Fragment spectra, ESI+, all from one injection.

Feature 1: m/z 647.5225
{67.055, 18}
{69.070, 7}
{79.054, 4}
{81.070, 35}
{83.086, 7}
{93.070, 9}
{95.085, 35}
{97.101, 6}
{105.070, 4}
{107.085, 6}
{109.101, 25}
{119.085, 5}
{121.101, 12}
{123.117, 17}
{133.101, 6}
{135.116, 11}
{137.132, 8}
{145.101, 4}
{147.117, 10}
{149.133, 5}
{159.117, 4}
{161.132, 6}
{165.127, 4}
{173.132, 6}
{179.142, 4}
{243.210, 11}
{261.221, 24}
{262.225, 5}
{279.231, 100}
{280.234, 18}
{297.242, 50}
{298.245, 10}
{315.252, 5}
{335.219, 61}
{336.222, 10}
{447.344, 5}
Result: Ion formula probably C38H72NaO6+. Another ion of the same compound would help confirm this. Confidence 0.70. It comes off at 297 s.
Assigned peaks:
447.344 = C26H48NaO4+
315.252 = C18H35O4+
179.142 = C12H19O+
173.132 = C13H17+
165.127 = C11H17O+
161.132 = C12H17+
149.133 = C11H17+
147.117 = C11H15+
145.101 = C11H13+
137.132 = C10H17+
135.116 = C10H15+
133.101 = C10H13+
123.117 = C9H15+
119.085 = C9H11+
109.101 = C8H13+
107.085 = C8H11+
105.070 = C8H9+
97.101 = C7H13+
95.085 = C7H11+
93.070 = C7H9+
83.086 = C6H11+
81.070 = C6H9+
79.054 = C6H7+
69.070 = C5H9+
67.055 = C5H7+

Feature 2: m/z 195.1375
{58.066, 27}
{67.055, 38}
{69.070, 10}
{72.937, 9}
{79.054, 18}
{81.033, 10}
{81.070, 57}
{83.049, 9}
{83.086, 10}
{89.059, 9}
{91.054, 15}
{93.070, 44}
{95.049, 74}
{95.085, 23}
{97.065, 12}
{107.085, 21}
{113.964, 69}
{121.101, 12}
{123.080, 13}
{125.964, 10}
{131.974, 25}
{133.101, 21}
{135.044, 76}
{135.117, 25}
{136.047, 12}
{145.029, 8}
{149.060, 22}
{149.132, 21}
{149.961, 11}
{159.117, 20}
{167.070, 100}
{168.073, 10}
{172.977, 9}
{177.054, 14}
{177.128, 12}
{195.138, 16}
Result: Ion formula C12H19O2+; adduct and structure open. Confidence 1.00. It comes off at 297 s.
Assigned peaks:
195.138 = C12H19O2+ (precursor)
177.128 = C12H17O+ (H2O lost)
159.117 = C12H15+ (2 H2O lost)
149.132 = C11H17+ (CH2O2 lost)
135.117 = C10H15+ (C2H4O2 lost)
133.101 = C10H13+ (C2H6O2 lost)
123.080 = C8H11O+ (C4H8O lost)
107.085 = C8H11+ (C4H8O2 lost)
97.065 = C6H9O+ (C6H10O lost)
95.085 = C7H11+ (C5H8O2 lost)
95.049 = C6H7O+ (C6H12O lost)
93.070 = C7H9+ (C5H10O2 lost)
91.054 = C7H7+ (C5H12O2 lost)
83.086 = C6H11+ (C6H8O2 lost)
83.049 = C5H7O+ (C7H12O lost)
81.070 = C6H9+ (C6H10O2 lost)
81.033 = C5H5O+ (C7H14O lost)
79.054 = C6H7+ (C6H12O2 lost)
69.070 = C5H9+ (C7H10O2 lost)
67.055 = C5H7+ (C7H12O2 lost)

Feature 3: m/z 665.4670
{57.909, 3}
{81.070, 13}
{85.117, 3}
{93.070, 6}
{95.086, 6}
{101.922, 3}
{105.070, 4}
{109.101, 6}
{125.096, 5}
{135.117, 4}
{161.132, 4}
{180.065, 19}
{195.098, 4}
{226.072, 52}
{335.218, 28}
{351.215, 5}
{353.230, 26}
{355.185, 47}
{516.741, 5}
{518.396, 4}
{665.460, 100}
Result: Fragments with one fitting formula: 135.117 C10H15+, 109.101 C8H13+, 105.070 C8H9+, 95.086 C7H11+, 93.070 C7H9+. Formula: undetermined. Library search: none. It comes off at 301 s.

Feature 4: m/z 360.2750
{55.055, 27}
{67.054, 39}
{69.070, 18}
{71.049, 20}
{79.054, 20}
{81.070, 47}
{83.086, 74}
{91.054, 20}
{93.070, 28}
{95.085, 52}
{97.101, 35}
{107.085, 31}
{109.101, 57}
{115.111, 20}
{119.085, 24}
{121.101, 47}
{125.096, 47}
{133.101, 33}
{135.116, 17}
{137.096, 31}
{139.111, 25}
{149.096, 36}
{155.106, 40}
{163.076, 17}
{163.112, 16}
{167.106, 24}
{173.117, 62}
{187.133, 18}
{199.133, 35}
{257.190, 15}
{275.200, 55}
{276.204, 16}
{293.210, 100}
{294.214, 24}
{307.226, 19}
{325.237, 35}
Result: A weak lead: FA 18:2;O3 methyl ester, C19H34O5, [M+NH4]+. Confidence 0.52. It comes off at 305 s.
Assigned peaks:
325.237 = C19H33O4+ (H2O + NH3 lost)
307.226 = C19H31O3+ (2 H2O + NH3 lost)
293.210 = C18H29O3+ (CH9NO2 lost)
275.200 = C18H27O2+ (CH11NO3 lost)
257.190 = C18H25O+ (CH13NO4 lost)
199.133 = C11H19O3+ (C8H19NO2 lost)
187.133 = C10H19O3+ (C9H19NO2 lost)
173.117 = C9H17O3+ (C10H21NO2 lost)
167.106 = C10H15O2+ (C9H23NO3 lost)
163.112 = C11H15O+ (C8H23NO4 lost)
163.076 = C10H11O2+ (C9H27NO3 lost)
155.106 = C9H15O2+
149.096 = C10H13O+
139.111 = C9H15O+
137.096 = C9H13O+
135.116 = C10H15+
133.101 = C10H13+
125.096 = C8H13O+
119.085 = C9H11+
115.111 = C7H15O+
109.101 = C8H13+
107.085 = C8H11+
97.101 = C7H13+
95.085 = C7H11+
93.070 = C7H9+
91.054 = C7H7+
83.086 = C6H11+
81.070 = C6H9+
79.054 = C6H7+
71.049 = C4H7O+
69.070 = C5H9+
67.054 = C5H7+
55.055 = C4H7+

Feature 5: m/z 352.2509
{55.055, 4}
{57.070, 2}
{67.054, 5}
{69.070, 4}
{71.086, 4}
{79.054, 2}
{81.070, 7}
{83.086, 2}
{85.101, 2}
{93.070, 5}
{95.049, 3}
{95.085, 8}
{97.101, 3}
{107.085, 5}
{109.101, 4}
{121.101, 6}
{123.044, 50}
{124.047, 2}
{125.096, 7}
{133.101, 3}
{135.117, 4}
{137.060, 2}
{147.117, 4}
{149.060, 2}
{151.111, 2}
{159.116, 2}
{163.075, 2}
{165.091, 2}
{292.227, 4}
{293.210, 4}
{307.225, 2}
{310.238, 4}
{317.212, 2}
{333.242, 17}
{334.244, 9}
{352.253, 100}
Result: Ion formula probably C20H34NO4+. This scan alone may not settle the call. Confidence 0.85. It comes off at 308 s.
Assigned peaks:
310.238 = C18H32NO3+ (C2H2O lost)
293.210 = C18H29O3+ (C2H5NO lost)
292.227 = C18H30NO2+ (C2H4O2 lost)
159.116 = C12H15+ (C8H19NO4 lost)
147.117 = C11H15+
135.117 = C10H15+
133.101 = C10H13+
125.096 = C8H13O+
123.044 = C7H7O2+
109.101 = C8H13+
107.085 = C8H11+
97.101 = C7H13+
95.085 = C7H11+
95.049 = C6H7O+
93.070 = C7H9+
83.086 = C6H11+
81.070 = C6H9+
71.086 = C5H11+
69.070 = C5H9+
67.054 = C5H7+
55.055 = C4H7+

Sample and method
Organism or sample type: Mus musculus
Mass spectrometer: Q Exactive
Preparation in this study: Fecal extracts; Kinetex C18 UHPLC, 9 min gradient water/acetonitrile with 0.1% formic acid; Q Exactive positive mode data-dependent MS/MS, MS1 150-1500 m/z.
Strain: C57BL/6N
Material: feces
Method: C18 UHPLC, Q Exactive, positive mode
Study: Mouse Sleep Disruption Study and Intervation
